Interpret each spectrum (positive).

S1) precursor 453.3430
strong (>30%): 114.0912 [C6H12NO+] 209.1646 [C12H21N2O+] 322.2498 [C18H32N3O2+] 435.3308 453.3436 [precursor]
medium (5-30%): 96.0809 [C6H10N+] 113.1078 [C6H13N2+] 173.8874 216.8393 226.1922 [C12H24N3O+] 227.1742 228.1597 [C12H22NO3+] 340.2614 364.7407 427.1011 436.3395 [C24H44N4O3+•]
weak (<5%): 52.9114
Annotation?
Composition C24H45N4O4+; not identified further. Class: Lactams. (p = 0.99). RT = 173 s

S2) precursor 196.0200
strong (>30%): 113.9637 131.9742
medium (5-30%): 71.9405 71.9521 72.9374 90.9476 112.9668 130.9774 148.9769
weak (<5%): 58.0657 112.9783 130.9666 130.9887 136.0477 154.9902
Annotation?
Likely inorganic or metal-containing ion. (p = 0.80). RT = 410 s

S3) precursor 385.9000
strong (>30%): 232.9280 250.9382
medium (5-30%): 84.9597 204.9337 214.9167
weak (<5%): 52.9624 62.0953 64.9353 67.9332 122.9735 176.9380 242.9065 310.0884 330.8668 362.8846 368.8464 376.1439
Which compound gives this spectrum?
Likely inorganic or metal-containing ion. (p = 0.80). RT = 18 s

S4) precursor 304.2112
strong (>30%): 215.1279 [C11H19O4+ (C4H11NO lost)]
medium (5-30%): 90.9771 93.8851 116.1099 125.0961 [C8H13O+] 216.1314 226.8934 228.8097 304.2112 [precursor]
weak (<5%): 60.0004
Identity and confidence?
Composition C15H30NO5+; not identified further. A better scan would help confirm this. (p = 0.94). RT = 162 s

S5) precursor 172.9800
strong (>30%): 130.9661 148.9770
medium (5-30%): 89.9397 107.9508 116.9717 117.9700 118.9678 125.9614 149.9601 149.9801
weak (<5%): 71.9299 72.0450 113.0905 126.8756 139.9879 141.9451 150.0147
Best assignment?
Likely inorganic or metal-containing ion. (p = 0.80). RT = 452 s

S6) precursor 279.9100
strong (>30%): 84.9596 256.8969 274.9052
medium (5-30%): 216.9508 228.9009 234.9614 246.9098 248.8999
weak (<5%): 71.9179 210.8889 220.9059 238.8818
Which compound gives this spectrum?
Likely inorganic or metal-containing ion. (p = 0.80). RT = 21 s

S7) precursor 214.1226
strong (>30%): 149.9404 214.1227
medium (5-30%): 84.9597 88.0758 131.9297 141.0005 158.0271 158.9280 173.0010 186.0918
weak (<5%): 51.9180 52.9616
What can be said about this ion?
Ion formula probably C14H16NO+. This ion alone may not settle the call. RT = 195 s

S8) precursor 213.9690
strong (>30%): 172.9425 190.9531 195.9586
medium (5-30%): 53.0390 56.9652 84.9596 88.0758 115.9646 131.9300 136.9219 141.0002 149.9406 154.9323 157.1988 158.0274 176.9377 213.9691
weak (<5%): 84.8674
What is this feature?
Likely inorganic or metal-containing ion. (p = 0.80). RT = 72 s

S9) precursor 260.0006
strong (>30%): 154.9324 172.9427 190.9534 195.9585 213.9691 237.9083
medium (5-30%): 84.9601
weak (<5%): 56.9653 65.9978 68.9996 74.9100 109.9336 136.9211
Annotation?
Likely inorganic or metal-containing ion. (p = 0.80). RT = 24 s

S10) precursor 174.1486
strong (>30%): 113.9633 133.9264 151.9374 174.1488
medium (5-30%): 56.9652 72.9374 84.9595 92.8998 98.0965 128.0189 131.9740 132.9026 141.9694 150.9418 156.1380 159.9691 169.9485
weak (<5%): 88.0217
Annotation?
C9H20NO2+; most likely C9H19NO2 as [M+H]+. No structure assigned. Some main peaks are unassigned, so the spectrum may be mixed. RT = 20 s

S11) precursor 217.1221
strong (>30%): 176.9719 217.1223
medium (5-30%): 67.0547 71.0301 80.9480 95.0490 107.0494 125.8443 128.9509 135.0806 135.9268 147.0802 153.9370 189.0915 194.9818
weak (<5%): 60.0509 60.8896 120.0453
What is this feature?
Composition C14H17O2+; not identified further. A better scan would help confirm this. RT = 304 s

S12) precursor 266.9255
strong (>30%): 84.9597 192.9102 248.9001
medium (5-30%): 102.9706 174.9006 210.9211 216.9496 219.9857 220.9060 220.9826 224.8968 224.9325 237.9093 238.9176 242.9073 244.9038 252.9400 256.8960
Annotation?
Likely inorganic or metal-containing ion. (p = 0.65). RT = 19 s

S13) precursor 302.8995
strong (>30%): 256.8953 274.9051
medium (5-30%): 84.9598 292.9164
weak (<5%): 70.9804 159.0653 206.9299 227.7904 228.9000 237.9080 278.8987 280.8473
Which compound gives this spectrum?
Likely inorganic or metal-containing ion. (p = 0.80). RT = 21 s

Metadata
MS platform: Q Exactive
This injection: run type: blank
Data set: ONR Primary - Rat - fecal
Tags: ONR, Stool, metabolomics, sleep, GNPS
Repository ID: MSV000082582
